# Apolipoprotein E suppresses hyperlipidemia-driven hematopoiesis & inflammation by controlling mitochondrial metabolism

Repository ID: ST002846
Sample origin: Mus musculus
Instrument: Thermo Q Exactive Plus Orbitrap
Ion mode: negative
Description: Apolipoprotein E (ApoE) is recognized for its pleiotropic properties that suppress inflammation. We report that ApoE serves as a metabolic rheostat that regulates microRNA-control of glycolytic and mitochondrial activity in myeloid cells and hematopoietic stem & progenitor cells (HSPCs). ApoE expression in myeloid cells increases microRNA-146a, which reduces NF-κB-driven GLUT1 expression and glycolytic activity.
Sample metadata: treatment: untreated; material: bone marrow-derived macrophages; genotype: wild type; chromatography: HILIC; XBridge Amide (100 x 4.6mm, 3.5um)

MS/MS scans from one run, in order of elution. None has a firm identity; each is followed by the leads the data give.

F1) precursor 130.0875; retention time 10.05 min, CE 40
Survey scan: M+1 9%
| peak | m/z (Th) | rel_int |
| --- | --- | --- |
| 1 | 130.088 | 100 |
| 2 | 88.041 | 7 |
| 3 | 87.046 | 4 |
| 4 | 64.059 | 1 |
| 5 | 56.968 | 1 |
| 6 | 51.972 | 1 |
Ion C6H12NO2-, likely [M-H]- of C6H13NO2; structure open.
Assigned peaks: 130.088 C6H12NO2- (precursor); 88.041 C3H6NO2-; 87.046 C4H7O2-
Possible structures for C6H13NO2 [M-H]- (probability): 2-[methyl(propan-2-yl)amino]acetic acid, CC(C)N(C)CC(=O)O (11%); ethyl(propan-2-yl)carbamic acid, CCN(C(=O)O)C(C)C (5%); 2-(propylamino)propanoic acid, CCCNC(C)C(=O)O (5%); something else (79%)

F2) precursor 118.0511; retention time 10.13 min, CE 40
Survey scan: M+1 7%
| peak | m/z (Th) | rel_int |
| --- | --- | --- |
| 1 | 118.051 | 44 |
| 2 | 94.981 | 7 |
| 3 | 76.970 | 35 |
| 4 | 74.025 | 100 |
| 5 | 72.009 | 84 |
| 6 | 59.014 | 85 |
Likely threonine, CC(O)C(N)C(=O)O (C4H9NO3, [M-H]-).
Assigned peaks: 118.051 C4H8NO3- (precursor); 74.025 C2H4NO2- glycinate; 72.009 C2H2NO2-; 59.014 C2H3O2- acetate or sugar cross-ring ion
Possible structures for C4H9NO3 [M-H]- (probability): threonine, CC(O)C(N)C(=O)O (72%); 2,3-dihydroxybutanamide, CC(O)C(O)C(N)=O (16%); something else (12%)

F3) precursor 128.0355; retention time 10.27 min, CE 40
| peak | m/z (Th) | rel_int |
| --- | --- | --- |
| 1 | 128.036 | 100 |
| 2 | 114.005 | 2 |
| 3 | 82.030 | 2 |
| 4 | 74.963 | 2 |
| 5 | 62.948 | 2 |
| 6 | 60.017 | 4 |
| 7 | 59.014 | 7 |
Best ion formula, uncertain: C5H6NO3-.

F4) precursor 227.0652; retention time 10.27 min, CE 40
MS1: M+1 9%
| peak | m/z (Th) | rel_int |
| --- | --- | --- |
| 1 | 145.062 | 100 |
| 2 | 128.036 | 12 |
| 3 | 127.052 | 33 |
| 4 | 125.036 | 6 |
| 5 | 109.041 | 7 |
Low-mass fragments fit 145.062 C5H9N2O3-, 128.036 C5H6NO3-, 127.052 C5H7N2O2-.

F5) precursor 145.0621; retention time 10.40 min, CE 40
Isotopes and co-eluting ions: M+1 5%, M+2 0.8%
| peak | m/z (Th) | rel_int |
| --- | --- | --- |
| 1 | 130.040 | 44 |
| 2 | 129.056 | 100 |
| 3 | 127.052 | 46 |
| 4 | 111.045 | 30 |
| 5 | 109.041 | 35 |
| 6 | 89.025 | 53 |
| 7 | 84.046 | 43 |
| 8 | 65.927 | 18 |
The ion is C5H9N2O3-. Much of the strong signal is not assigned to this ion.

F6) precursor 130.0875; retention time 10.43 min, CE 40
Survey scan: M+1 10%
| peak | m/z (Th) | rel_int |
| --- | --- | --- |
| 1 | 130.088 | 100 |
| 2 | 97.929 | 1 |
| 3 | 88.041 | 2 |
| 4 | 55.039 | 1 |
Ion C6H12NO2-, likely [M-H]- of C6H13NO2; structure open.

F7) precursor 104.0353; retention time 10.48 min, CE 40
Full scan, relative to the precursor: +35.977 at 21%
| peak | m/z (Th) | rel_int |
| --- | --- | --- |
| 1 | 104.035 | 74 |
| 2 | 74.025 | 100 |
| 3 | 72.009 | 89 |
Likely SERINE, NC(CO)C(=O)O (C3H7NO3, [M-H]-).
Assigned peaks: 104.035 C3H6NO3- (precursor); 74.025 C2H4NO2- glycinate; 72.009 C2H2NO2-
Possible structures for C3H7NO3 [M-H]- (probability): SERINE, NC(CO)C(=O)O (89%); something else (11%)

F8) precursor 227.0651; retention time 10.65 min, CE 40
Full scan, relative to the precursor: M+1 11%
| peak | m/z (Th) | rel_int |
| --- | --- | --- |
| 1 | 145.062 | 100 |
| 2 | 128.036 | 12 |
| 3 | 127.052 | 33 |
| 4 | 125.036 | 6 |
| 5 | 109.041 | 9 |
Low-mass fragments fit 145.062 C5H9N2O3-, 128.036 C5H6NO3-, 127.052 C5H7N2O2-.

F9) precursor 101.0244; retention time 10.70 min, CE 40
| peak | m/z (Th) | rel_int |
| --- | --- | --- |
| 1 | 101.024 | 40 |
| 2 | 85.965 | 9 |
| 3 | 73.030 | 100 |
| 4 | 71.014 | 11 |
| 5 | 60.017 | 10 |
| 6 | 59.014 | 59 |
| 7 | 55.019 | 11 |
The ion is C4H5O3-. A better scan would help confirm this.
Assigned peaks: 101.024 C4H5O3- (precursor); 73.030 C3H5O2-; 71.014 C3H3O2-; 59.014 C2H3O2-; 55.019 C3H3O-

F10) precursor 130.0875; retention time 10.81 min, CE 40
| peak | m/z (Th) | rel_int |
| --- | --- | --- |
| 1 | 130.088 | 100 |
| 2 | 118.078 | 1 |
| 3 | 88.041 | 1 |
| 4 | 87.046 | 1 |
Ion C6H12NO2-, likely [M-H]- of C6H13NO2; structure open.
Assigned peaks: 130.088 C6H12NO2- (precursor); 88.041 C3H6NO2-; 87.046 C4H7O2-

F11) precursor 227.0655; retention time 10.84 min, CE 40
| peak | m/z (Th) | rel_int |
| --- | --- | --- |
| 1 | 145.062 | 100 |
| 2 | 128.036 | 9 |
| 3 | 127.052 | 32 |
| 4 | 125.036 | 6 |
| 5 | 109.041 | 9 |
Low-mass fragments fit 145.062 C5H9N2O3-, 128.036 C5H6NO3-, 127.052 C5H7N2O2-.

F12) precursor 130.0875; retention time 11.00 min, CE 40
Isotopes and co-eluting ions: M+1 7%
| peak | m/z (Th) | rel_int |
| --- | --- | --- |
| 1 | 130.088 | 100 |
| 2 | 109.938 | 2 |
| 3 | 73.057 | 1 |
The ion is C6H12NO2-. A better scan would help confirm this.

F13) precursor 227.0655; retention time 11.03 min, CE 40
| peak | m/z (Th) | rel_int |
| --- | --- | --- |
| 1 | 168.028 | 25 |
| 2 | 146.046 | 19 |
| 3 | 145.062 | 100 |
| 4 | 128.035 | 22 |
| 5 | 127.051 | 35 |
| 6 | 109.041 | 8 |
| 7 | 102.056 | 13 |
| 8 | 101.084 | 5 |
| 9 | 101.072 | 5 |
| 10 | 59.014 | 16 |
Low-mass fragments fit 128.035 C5H6NO3-, 127.051 C5H7N2O2-, 109.041 C5H5N2O-, 102.056 C4H8NO2-, 59.014 C2H3O2-.

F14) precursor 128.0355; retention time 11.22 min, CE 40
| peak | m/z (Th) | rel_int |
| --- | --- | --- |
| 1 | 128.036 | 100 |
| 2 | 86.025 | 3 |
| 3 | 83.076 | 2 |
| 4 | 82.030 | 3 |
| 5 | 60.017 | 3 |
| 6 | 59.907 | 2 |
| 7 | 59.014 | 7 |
Best ion formula, uncertain: C5H6NO3-. The spectrum may be mixed.
Assigned peaks: 128.036 C5H6NO3- (precursor); 86.025 C3H4NO2-; 82.030 C4H4NO-; 59.014 C2H3O2-

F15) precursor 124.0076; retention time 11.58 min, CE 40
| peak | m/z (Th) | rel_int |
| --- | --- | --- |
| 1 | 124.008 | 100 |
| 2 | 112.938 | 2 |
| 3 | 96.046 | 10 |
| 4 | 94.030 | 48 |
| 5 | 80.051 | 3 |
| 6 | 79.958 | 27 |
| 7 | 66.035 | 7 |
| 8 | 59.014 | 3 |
The ion is C2H6NO3S-. The spectrum may be mixed.

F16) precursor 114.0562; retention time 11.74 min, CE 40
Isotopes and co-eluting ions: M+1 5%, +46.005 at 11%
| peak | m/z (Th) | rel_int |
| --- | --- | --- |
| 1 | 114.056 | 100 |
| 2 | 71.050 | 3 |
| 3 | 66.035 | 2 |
The ion is C5H8NO2-. A better scan would help confirm this.
Assigned peaks: 114.056 C5H8NO2- (precursor); 71.050 C4H7O-; 66.035 C4H4N-

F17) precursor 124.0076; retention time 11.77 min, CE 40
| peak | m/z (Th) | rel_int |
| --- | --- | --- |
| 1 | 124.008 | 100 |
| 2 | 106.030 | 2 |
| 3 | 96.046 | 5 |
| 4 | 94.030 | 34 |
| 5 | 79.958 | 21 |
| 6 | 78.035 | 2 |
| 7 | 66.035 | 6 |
The ion is C2H6NO3S-. The spectrum may be mixed.

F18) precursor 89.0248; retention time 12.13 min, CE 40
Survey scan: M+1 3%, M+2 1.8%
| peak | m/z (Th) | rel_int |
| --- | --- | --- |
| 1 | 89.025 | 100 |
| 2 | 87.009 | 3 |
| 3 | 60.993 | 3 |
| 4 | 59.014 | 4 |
Ion C3H5O3-, likely [M-H]- of C3H6O3; structure open.
Assigned peaks: 89.025 C3H5O3- (precursor); 60.993 CHO3-; 59.014 C2H3O2-
Possible structures for C3H6O3 [M-H]- (probability): 3-hydroxypropionic acid, O=C(O)CCO (39%); Dihydroxyacetone, O=C(CO)CO (14%); oxetane-2,2-diol, OC1(O)CCO1 (3%); something else (44%)

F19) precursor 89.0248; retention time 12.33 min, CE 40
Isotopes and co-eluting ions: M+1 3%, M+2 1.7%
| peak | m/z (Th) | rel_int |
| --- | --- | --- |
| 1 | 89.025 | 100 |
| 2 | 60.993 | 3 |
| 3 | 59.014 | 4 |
Best ion formula, uncertain: C3H5O3-.
Assigned peaks: 89.025 C3H5O3- (precursor); 60.993 CHO3-; 59.014 C2H3O2-
